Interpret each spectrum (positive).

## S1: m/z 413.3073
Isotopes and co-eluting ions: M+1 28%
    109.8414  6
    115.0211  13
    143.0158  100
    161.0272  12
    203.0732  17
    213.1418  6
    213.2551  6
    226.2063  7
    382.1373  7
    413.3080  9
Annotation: Ion formula probably C24H45O3S+. May be an in-source fragment. RT 1746 s. CE 25.
Peak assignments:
- 115.0211: C5H7OS+
- 143.0158: C6H7O2S+
- 203.0732: C9H15O3S+
- 413.3080: C24H45O3S+ (precursor)

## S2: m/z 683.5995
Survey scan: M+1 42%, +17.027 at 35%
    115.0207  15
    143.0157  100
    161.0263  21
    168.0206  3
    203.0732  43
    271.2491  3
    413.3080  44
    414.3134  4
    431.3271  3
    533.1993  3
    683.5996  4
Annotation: Tentatively octadecyl 3-(3-octadecoxy-3-oxopropyl)sulfanylpropanoate, CCCCCCCCCCCCCCCCCCOC(=O)CCSCCC(=O)OCCCCCCCCCCCCCCCCCC or a related isomer (C42H82O4S, [M+H]+). RT 1748 s. CE 25.
Ranked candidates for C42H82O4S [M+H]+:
- octadecyl 3-(3-octadecoxy-3-oxopropyl)sulfanylpropanoate, CCCCCCCCCCCCCCCCCCOC(=O)CCSCCC(=O)OCCCCCCCCCCCCCCCCCC, p=59%
- none of these, p=41%
Peak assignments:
- 115.0207: C5H7OS+
- 143.0157: C6H7O2S+
- 161.0263: C6H9O3S+
- 203.0732: C9H15O3S+
- 683.5996: C42H83O4S+ (precursor)

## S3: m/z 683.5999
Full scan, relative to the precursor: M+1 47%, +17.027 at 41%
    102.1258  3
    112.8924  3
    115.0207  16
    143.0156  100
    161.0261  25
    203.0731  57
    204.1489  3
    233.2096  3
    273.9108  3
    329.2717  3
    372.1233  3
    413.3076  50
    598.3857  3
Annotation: Tentatively octadecyl 3-(3-octadecoxy-3-oxopropyl)sulfanylpropanoate, CCCCCCCCCCCCCCCCCCOC(=O)CCSCCC(=O)OCCCCCCCCCCCCCCCCCC or a related isomer (C42H82O4S, [M+H]+). RT 1752 s. CE 25.
Ranked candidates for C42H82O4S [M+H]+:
- octadecyl 3-(3-octadecoxy-3-oxopropyl)sulfanylpropanoate, CCCCCCCCCCCCCCCCCCOC(=O)CCSCCC(=O)OCCCCCCCCCCCCCCCCCC, p=59%
- none of these, p=41%
Peak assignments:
- 115.0207: C5H7OS+
- 143.0156: C6H7O2S+
- 161.0261: C6H9O3S+
- 203.0731: C9H15O3S+
- 413.3076: C24H45O3S+

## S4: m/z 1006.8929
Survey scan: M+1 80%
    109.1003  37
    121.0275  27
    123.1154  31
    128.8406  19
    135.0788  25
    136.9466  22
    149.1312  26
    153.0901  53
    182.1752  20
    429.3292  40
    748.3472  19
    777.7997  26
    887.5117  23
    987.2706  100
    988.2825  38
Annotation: No formula scored well. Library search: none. RT 1754 s. CE 25.

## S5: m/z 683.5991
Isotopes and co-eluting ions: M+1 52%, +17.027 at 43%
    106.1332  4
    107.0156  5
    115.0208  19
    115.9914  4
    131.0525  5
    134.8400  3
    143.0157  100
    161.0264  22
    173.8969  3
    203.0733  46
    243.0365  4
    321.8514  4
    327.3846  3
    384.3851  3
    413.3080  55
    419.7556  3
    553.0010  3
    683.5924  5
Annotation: Tentatively octadecyl 3-(3-octadecoxy-3-oxopropyl)sulfanylpropanoate, CCCCCCCCCCCCCCCCCCOC(=O)CCSCCC(=O)OCCCCCCCCCCCCCCCCCC or a related isomer (C42H82O4S, [M+H]+). RT 1758 s. CE 25.
Ranked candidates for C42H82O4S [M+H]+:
- octadecyl 3-(3-octadecoxy-3-oxopropyl)sulfanylpropanoate, CCCCCCCCCCCCCCCCCCOC(=O)CCSCCC(=O)OCCCCCCCCCCCCCCCCCC, p=59%
- none of these, p=41%
Peak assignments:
- 107.0156: C3H7O2S+
- 115.0208: C5H7OS+
- 131.0525: C6H11OS+
- 143.0157: C6H7O2S+
- 161.0264: C6H9O3S+
- 203.0733: C9H15O3S+
- 683.5924: C42H83O4S+ (precursor)

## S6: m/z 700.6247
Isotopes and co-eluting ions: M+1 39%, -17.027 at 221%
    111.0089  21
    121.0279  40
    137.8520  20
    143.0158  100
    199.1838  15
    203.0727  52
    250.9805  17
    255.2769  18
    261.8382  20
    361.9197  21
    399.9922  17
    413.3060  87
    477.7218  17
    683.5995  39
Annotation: Ion formula probably C42H86NO4S+. This ion alone may not settle the call. RT 1766 s. CE 25.

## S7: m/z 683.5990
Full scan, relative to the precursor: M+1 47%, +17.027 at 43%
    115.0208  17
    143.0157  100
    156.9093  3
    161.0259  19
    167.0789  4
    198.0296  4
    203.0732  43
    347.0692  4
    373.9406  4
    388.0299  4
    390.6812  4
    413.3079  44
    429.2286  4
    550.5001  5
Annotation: Tentatively octadecyl 3-(3-octadecoxy-3-oxopropyl)sulfanylpropanoate, CCCCCCCCCCCCCCCCCCOC(=O)CCSCCC(=O)OCCCCCCCCCCCCCCCCCC or a related isomer (C42H82O4S, [M+H]+). RT 1773 s. CE 25.
Ranked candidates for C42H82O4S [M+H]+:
- octadecyl 3-(3-octadecoxy-3-oxopropyl)sulfanylpropanoate, CCCCCCCCCCCCCCCCCCOC(=O)CCSCCC(=O)OCCCCCCCCCCCCCCCCCC, p=59%
- none of these, p=41%
Peak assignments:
- 115.0208: C5H7OS+
- 143.0157: C6H7O2S+
- 161.0259: C6H9O3S+
- 203.0732: C9H15O3S+

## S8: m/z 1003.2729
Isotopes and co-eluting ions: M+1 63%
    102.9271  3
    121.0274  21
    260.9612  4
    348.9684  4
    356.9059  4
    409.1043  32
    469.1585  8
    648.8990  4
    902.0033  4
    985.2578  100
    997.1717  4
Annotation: Precursor loses H2O to 985.2578. No formula scored well. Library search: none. RT 1775 s. CE 25.

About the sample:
Organism or sample type: Hevea confusa
Acquired on: Thermo LTQ XL
Study design: Latex lipidomes of six Hevea species and varieties were compared to find lipid differences that may underlie latex properties. H. brasiliensis was compared with related Hevea species, using three biological replicates per sample.
Material: latex
Method: positive mode, reversed phase C18
Sample metadata: sample source: Latex; species: H. confusa; chromatography: Reversed phase; CERI L-column3 C18 Metal-Free column (100 x 2mm, 2µm)
Data set: Comprehensive lipidomic analysis of six Hevea species and varieties related to latex biosynthesis
